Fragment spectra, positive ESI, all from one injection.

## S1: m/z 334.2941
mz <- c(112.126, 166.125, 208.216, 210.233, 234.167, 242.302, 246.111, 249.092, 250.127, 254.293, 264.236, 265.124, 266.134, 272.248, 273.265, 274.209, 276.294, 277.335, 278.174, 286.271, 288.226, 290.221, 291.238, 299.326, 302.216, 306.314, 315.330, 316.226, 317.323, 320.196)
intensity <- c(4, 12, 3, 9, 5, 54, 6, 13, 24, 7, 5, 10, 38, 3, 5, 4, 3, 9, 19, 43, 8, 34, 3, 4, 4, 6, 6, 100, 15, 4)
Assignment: Ion formula probably C18H40NO4+. A better scan would help confirm this. Some main peaks are unassigned, so the spectrum may be mixed. Elutes at 5.0 min.

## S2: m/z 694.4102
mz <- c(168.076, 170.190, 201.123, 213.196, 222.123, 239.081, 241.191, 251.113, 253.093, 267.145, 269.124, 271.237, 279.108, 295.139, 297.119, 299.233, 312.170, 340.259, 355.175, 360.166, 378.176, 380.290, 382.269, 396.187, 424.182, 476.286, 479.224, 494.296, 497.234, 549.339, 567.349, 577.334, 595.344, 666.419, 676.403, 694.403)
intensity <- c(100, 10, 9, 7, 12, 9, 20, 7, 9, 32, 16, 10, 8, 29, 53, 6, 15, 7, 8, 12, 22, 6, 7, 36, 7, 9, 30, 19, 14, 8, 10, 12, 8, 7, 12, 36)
annotation <- c("C7H10N3O2+", "C11H24N+", "C9H17N2O3+", "C12H25N2O+", "C11H16N3O2+", "C14H11N2O2+", "C13H25N2O2+", "C11H15N4O3+", "C10H13N4O4+", "C12H19N4O3+", "C11H17N4O4+", "C15H31N2O2+", "C12H15N4O4+", "C13H19N4O4+", "C12H17N4O5+", "C16H31N2O3+", "C18H22N3O2+", "C18H34N3O3+", "C19H23N4O3+", "C17H22N5O4+", "C17H24N5O5+", "C21H38N3O3+", NA, "C17H26N5O6+", "C18H26N5O7+", "C24H38N5O5+", "C21H31N6O7+", "C24H40N5O6+", "C21H33N6O8+", NA, NA, NA, NA, NA, "C33H54N7O8+ (H2O lost)", "precursor")
Assignment: Ion formula probably C33H56N7O9+. Elutes at 5.0 min.

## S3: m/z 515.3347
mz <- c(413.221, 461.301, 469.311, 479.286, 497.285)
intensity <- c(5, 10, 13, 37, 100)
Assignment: Ion formula C31H47O6+; adduct and structure open. A better scan would help confirm this. Some main peaks are unassigned, so the spectrum may be mixed. Elutes at 5.0 min.

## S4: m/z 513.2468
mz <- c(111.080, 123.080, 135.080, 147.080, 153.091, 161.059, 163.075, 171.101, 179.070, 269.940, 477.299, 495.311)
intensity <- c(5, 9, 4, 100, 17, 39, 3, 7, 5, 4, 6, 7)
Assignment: Candidate ion formulas, none certain: C29H37O8+ 0.66. Under C29H37O8+: assigned ions: 179.070 C10H11O3+, 171.101 C9H15O3+, 161.059 C10H9O2+, 153.091 C9H13O2+, 147.080 C10H11O+, 123.080 C8H11O+, 111.080 C7H11O+. Elutes at 5.1 min.

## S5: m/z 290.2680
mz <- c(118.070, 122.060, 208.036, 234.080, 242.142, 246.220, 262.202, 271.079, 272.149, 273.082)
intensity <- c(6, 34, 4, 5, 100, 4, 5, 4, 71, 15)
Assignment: Ion formula probably C16H36NO3+. A better scan would help confirm this. Some main peaks are unassigned, so the spectrum may be mixed. Elutes at 5.1 min.

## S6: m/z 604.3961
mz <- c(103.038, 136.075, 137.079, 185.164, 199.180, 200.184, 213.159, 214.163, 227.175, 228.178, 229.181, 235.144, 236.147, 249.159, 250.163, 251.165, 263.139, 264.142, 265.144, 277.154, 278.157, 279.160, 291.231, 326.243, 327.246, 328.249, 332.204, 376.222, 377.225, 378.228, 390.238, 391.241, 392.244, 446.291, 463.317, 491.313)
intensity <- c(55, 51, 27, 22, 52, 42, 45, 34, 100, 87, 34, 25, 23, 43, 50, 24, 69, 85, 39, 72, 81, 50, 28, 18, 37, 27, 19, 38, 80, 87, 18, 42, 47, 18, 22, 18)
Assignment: Small ions: 136.075 C8H10NO+, 103.038 C4H7O3+. Often a marker: 136.075 (tyrosine immonium); isomers are possible. Elutes at 5.1 min.

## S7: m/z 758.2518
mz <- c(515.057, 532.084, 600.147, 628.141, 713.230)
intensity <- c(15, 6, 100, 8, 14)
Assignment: Losses from the precursor: CH3NO to 713.230. Candidate ion formulas, none certain: C39H40N3O13+ 0.12. Elutes at 5.1 min.

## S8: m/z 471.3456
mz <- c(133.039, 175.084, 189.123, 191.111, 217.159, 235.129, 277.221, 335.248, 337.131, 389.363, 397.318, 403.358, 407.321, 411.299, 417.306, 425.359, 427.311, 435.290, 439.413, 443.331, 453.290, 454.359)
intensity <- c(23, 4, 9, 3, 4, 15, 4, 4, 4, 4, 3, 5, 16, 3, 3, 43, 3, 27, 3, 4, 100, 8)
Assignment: Ion formula probably C30H47O4+. A better scan would help confirm this. Some main peaks are unassigned, so the spectrum may be mixed. Elutes at 5.3 min.

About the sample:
Source given for the study: soil microbial community
Acquired on: LTQ Orbitrap Velos Pro
Study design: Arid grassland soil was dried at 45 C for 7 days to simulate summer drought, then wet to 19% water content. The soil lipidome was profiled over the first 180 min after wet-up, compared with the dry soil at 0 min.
Sample: material: arid grassland soil; treatment: rewetting with water to 19% gravimetric water; method: LC-MS/MS positive mode, reversed-phase lipidomics; time: 30 min after wet-up
Dataset: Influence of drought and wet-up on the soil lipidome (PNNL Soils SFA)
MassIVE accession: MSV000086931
